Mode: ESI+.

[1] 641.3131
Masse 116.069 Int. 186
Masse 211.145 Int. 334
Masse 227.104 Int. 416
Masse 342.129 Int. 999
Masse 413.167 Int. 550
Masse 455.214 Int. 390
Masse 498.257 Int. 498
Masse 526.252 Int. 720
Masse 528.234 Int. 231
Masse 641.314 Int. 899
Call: Ion C28H45N6O11+, likely [M+H]+ of C28H44N6O11; structure open. Confidence 0.77. Elutes at 2.5 min.
Assigned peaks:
- 211.145: C11H19N2O2+
- 227.104: C11H11N6+
- 413.167: C17H25N4O8+
- 455.214: C20H31N4O8+
- 526.252: C23H36N5O9+
- 528.234: C27H34N3O8+
- 641.314: C28H45N6O11+ precursor
Chance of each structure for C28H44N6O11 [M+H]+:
- CCC(C)C(N)C(=O)N1CCCC1C(=O)NC(CCC(=O)O)C(=O)NC(CC(=O)O)C(=O)NC(C)C(=O)N1CCCC1C(=O)O (in silico) 12%
- other 88%

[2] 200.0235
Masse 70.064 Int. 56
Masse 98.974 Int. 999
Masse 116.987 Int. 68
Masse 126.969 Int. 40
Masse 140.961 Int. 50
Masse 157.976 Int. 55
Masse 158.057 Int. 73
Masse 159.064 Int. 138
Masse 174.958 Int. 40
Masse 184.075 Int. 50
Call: Reads as inorganic or metal-containing ion. Confidence 0.80. Elutes at 2.6 min.

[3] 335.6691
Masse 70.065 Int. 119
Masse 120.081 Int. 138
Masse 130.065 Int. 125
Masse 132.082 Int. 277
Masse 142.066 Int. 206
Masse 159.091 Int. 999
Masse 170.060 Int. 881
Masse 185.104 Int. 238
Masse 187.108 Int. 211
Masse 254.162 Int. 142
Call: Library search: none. Formula: undetermined. Small ions: 132.082 C9H10N+, 130.065 C9H8N+, 120.081 C8H10N+, 70.065 C4H8N+. Elutes at 2.6 min.

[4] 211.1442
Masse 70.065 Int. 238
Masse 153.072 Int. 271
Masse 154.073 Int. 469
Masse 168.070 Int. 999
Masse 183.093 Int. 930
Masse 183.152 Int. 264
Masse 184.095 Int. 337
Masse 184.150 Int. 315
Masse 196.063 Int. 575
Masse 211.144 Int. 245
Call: Best ion formula, uncertain: C11H19N2O2+. Some main peaks are unassigned, so the spectrum may be mixed. Elutes at 2.6 min.

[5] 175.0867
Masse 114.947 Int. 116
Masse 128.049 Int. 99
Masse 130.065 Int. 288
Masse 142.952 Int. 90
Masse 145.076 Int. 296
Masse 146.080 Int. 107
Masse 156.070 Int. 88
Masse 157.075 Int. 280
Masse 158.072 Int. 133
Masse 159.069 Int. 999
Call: Best ion formula, uncertain: C10H11N2O+. Elutes at 2.7 min.

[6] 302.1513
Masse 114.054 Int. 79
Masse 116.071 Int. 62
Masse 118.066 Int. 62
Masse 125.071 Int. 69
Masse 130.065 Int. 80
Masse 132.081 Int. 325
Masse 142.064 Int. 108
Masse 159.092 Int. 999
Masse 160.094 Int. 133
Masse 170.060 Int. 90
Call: [M+H]+ of C16H19N3O3; probably trp-pro, NC(Cc1c[nH]c2ccccc12)C(=O)N1CCCC1C(=O)O or a near isomer. Confidence 0.81. Elutes at 2.7 min.
Assigned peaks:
- 116.071: C5H10NO2+
- 118.066: C8H8N+
- 125.071: C6H9N2O+
- 130.065: C9H8N+
- 132.081: C9H10N+
- 142.064: C10H8N+
- 159.092: C10H11N2+
- 170.060: C11H8NO+
Chance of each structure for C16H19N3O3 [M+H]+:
- trp-pro, NC(Cc1c[nH]c2ccccc12)C(=O)N1CCCC1C(=O)O 81%
- other 19%

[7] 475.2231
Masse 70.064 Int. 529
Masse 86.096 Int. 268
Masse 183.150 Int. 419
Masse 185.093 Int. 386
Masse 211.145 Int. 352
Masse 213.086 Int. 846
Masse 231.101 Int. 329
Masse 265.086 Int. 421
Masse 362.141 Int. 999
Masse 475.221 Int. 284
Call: Ion C20H35N4O7S+, likely [M+H]+ of C20H34N4O7S; structure open. Confidence 0.85. Elutes at 2.7 min.
Assigned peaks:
- 86.096: C5H12N+
- 185.093: C8H13N2O3+
- 211.145: C11H19N2O2+
- 213.086: C9H13N2O4+
- 231.101: C14H15O3+
- 362.141: C19H24NO4S+
- 475.221: C20H35N4O7S+ precursor
Chance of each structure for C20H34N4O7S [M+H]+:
- CCC(C)C(N)C(=O)N1CCCC1C(=O)NC(CC(=O)O)C(=O)NC(CCSC)C(=O)O (in silico) 8%
- CSCCC(NC(=O)C(CC(=O)O)NC(=O)C1CCCN1C(=O)C(N)CC(C)C)C(=O)O (in silico) 3%
- other 89%

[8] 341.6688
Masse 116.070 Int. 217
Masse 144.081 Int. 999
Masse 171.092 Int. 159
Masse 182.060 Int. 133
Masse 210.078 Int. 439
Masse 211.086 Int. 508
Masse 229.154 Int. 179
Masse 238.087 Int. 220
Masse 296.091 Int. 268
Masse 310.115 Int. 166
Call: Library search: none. Formula: undetermined. Small ions: 116.070 C5H10NO2+. Elutes at 2.8 min.

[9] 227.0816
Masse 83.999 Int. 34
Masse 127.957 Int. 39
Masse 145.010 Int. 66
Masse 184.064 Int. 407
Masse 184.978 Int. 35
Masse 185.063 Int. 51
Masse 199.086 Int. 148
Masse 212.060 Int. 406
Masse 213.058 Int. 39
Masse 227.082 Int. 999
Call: Ion C13H11N2O2+, likely [M+H]+ of C13H10N2O2; structure open. This scan alone may not settle the call. Confidence 0.73. Elutes at 3.0 min.
Assigned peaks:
- 184.064: C11H8N2O+•
- 199.086: C12H11N2O+
- 227.082: C13H11N2O2+ precursor
Chance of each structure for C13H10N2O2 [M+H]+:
- C[n+]1c2cc(O)ccc2nc2c([O-])cccc21 (in silico) 6%
- 6-Methoxyphenazin-1-ol, COc1cccc2nc3c(O)cccc3nc12 4%
- other 90%

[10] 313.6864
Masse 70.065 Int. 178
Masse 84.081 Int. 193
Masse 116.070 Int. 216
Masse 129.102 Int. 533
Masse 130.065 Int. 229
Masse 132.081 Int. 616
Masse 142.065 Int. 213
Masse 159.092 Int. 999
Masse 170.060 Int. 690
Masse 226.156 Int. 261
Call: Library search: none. Formula: undetermined. Small ions: 84.081 C5H10N+, 70.065 C4H8N+. Elutes at 3.1 min.

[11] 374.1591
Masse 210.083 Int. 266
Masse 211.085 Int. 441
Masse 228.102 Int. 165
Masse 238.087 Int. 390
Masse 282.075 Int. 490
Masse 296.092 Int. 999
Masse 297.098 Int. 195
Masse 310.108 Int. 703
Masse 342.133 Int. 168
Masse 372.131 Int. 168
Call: Best ion formula, uncertain: C20H24NO6+. Confidence 0.74. Elutes at 3.1 min.
Assigned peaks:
- 228.102: C14H14NO2+
- 238.087: C15H12NO2+
- 296.092: C17H14NO4+
- 310.108: C18H16NO4+
- 342.133: C19H20NO5+

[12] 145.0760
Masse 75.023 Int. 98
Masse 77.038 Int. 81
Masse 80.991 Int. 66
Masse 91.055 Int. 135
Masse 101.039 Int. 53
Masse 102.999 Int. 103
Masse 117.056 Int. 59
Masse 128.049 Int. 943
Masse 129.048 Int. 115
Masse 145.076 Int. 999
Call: Ion C9H9N2+, likely [M+H]+ of C9H8N2; structure open. This scan alone may not settle the call. Confidence 0.88. Elutes at 3.1 min.
Assigned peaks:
- 77.038: C6H5+
- 91.055: C7H7+
- 101.039: C8H5+
- 128.049: C9H6N+
- 145.076: C9H9N2+ precursor
Chance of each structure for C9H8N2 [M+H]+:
- 2-aminoquinoline, Nc1ccc2ccccc2n1 29%
- 3-Aminoquinoline, Nc1cnc2ccccc2c1 5%
- 4-Aminoquinoline, Nc1ccnc2ccccc12 5%
- other 61%

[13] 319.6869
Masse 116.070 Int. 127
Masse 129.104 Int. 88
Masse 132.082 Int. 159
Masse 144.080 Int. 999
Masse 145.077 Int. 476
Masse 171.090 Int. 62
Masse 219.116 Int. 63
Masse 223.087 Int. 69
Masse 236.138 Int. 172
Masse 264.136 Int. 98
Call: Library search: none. Formula: undetermined. Small ions: 116.070 C5H10NO2+. Elutes at 3.3 min.

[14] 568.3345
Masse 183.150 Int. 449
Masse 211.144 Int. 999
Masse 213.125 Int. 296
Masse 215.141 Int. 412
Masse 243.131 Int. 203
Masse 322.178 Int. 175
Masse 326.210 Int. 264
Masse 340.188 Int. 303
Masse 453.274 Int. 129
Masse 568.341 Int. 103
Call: Best ion formula, uncertain: C27H46N5O8+. This scan alone may not settle the call. Confidence 0.75. Elutes at 3.3 min.
Assigned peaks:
- 183.150: C10H19N2O+
- 211.144: C11H19N2O2+
- 213.125: C13H15N3+•
- 215.141: C13H17N3+•
- 243.131: C6H19N4O6+
- 568.341: C27H46N5O8+ precursor
Chance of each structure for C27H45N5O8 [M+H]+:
- CCC(C)C(NC(=O)C1CCCN1)C(=O)NC(CCC(=O)O)C(=O)NC(CC(C)C)C(=O)N1CCCC1C(=O)O (in silico) 7%
- CC(C)CC(NC(=O)C1CCCN1C(=O)C(CCC(=O)O)NC(=O)C(CC(C)C)NC(=O)C1CCCN1)C(=O)O (in silico) 3%
- other 90%

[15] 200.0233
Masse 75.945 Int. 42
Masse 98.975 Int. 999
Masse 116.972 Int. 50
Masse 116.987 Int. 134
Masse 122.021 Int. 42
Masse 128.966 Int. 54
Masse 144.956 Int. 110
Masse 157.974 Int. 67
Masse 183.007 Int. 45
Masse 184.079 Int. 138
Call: Reads as inorganic or metal-containing ion. Confidence 0.65. Elutes at 3.4 min.

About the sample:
Organism or sample type: Pseudomonas aeruginosa
Mass spectrometer: impact
Preparation in this study: Cultures disrupted, extracted with 1:1 ethyl acetate/methanol, dried, resuspended in methanol with glycocholic acid; Bruker Maxis II qTOF, C18 column, 9 min water-acetonitrile gradient, positive ESI data-dependent MS/MS.
Time: 72 h
Strain: PAO1
Setting: static 24-well plate, 37 C
Porcine gastric mucin % w/v: 0.5
Medium: Winstanley artificial sputum medium
Dataset: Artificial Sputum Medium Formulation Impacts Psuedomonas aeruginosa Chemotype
Keywords: artificial sputum medium, ASM, Biofilm
